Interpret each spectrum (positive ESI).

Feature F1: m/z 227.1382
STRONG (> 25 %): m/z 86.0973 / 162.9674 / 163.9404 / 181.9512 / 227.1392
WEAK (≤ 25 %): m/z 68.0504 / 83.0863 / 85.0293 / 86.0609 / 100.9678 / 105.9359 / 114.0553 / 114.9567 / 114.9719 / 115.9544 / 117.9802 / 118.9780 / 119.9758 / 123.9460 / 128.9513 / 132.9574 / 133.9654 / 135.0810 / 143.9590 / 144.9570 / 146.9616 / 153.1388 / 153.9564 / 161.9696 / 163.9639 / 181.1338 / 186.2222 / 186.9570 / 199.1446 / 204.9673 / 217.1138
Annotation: Losses from the precursor: CO to 199.1446, CH2O2 to 181.1338. Ion C11H19N2O3+, likely [M+H]+ of C11H18N2O3; structure open. Retention 10.8 min.

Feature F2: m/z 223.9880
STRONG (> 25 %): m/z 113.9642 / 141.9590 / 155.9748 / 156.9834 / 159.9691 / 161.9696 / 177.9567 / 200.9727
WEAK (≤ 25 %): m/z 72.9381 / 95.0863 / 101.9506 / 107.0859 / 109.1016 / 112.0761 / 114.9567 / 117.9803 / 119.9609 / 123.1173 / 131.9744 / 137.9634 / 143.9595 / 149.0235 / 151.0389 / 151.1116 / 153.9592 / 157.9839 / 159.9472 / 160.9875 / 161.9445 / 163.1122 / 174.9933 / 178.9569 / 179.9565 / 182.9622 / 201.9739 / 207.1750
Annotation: Reads as inorganic or metal-containing ion. Retention 9.7 min.

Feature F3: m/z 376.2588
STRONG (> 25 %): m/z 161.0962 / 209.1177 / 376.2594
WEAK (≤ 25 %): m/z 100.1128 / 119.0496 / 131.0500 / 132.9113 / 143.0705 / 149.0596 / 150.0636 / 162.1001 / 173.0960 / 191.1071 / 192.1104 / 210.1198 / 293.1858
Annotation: Low-mass fragments fit 100.1128 C6H14N+. Tentative formulas, best first: C21H34N3O3+ (score 0.77, explains 81%). If right, neutral C21H33N3O3, [M+H]+. Retention 10.0 min.

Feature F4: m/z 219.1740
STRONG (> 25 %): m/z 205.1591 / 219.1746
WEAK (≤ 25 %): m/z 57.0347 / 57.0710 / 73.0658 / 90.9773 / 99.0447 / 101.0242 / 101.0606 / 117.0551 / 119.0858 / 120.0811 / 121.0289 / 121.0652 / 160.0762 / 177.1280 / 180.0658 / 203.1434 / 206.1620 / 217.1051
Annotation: Tentative composition C15H23O+. Retention 10.5 min.

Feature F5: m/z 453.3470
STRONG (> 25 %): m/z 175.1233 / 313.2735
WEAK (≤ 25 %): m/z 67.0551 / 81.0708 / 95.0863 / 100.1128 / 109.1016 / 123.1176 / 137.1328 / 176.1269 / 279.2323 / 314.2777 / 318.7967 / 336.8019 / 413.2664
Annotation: Tentative composition C29H45N2O2+. Retention 10.2 min.

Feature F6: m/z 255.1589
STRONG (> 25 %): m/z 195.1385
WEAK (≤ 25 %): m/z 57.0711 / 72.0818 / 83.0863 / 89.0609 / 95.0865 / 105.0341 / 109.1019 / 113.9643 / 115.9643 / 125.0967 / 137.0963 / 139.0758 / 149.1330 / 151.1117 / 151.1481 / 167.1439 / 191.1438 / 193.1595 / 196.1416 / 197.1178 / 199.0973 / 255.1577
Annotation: Losses from the precursor: C2H4O2 to 195.1385, C6H10O4 to 109.1019. Ion C14H23O4+, likely [M+H]+ of C14H22O4; structure open. Retention 9.5 min.

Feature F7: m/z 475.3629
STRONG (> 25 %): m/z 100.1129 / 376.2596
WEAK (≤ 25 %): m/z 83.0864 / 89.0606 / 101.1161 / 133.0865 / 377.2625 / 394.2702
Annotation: Low-mass fragments fit 100.1129 C6H14N+, 89.0606 C4H9O2+, 83.0864 C6H11+. Tentative formulas, best first: C27H47N4O3+ (score 0.24, explains 77%). Retention 10.9 min.

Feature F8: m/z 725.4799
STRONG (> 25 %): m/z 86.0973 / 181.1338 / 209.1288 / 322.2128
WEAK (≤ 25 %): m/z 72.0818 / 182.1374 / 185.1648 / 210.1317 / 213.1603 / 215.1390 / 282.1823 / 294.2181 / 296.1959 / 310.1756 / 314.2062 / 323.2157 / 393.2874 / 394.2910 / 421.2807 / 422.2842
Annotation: Low-mass fragments fit 86.0973 C5H12N+, 72.0818 C4H10N+. Retention 10.1 min.

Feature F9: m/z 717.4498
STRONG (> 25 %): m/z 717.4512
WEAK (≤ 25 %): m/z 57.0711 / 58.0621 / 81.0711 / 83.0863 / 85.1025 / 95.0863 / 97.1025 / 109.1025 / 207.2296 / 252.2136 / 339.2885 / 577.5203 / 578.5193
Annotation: Low-mass fragments fit 95.0863 C7H11+, 83.0863 C6H11+. Retention 10.9 min.

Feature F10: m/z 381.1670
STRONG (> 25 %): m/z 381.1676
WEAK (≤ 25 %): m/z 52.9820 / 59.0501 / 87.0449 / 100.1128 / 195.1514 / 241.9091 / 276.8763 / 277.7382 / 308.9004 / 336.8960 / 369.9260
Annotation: Tentative composition C21H26NaO5+. This ion alone may not settle the call. Retention 9.6 min.

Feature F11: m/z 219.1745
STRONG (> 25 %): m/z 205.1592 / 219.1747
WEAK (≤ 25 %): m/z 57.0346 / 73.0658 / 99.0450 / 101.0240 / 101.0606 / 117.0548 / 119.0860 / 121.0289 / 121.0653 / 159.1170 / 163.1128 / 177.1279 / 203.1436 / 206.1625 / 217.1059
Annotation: Tentative composition C15H23O+. Retention 8.2 min.

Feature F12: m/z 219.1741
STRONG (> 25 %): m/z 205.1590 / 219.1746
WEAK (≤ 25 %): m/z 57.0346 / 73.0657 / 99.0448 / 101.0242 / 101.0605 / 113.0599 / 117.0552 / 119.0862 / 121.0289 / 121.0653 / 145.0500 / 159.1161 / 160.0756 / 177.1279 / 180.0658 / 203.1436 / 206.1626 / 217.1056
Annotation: Tentative composition C15H23O+. Retention 10.1 min.

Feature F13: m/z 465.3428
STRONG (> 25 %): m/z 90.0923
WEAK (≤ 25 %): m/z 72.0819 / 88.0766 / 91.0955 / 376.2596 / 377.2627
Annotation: Low-mass fragments fit 90.0923 C4H12NO+, 88.0766 C4H10NO+. Tentative formulas, best first: C25H45N4O4+ (score 0.50, explains 73%). Retention 10.7 min.

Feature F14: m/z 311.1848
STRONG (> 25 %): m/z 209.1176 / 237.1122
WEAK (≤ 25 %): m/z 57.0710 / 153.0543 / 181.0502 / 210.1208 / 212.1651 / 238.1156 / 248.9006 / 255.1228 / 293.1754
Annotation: Losses from the precursor: C4H8 to 255.1228. Ion C17H27O5+, likely [M+H]+ of C17H26O5; structure open. Retention 10.4 min.

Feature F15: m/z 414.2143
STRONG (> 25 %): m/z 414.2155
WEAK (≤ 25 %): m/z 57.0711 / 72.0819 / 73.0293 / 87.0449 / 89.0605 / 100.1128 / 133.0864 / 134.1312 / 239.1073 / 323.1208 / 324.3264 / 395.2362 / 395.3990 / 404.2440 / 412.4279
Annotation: Low-mass fragments fit 133.0864 C6H13O3+, 100.1128 C6H14N+, 89.0605 C4H9O2+, 87.0449 C4H7O2+, 73.0293 C3H5O2+, 72.0819 C4H10N+. Retention 10.7 min.

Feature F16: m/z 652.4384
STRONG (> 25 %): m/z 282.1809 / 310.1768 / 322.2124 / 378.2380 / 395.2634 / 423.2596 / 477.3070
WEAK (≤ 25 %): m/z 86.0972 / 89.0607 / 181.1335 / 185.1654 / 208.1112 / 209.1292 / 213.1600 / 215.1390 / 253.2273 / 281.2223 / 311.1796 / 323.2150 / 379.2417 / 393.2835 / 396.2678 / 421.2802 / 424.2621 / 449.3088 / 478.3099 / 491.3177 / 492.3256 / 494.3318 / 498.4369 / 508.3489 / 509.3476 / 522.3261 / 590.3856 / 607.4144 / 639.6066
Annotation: Ion C32H58N7O7+, likely [M+NH4]+ of C32H54N6O7; structure open. Retention 10.2 min.

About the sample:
Instrument: Q Exactive
Study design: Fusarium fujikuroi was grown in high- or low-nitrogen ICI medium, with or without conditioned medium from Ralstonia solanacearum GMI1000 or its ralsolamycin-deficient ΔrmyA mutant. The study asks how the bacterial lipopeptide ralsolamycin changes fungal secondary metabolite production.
Run type: blank
Study: Fusarium
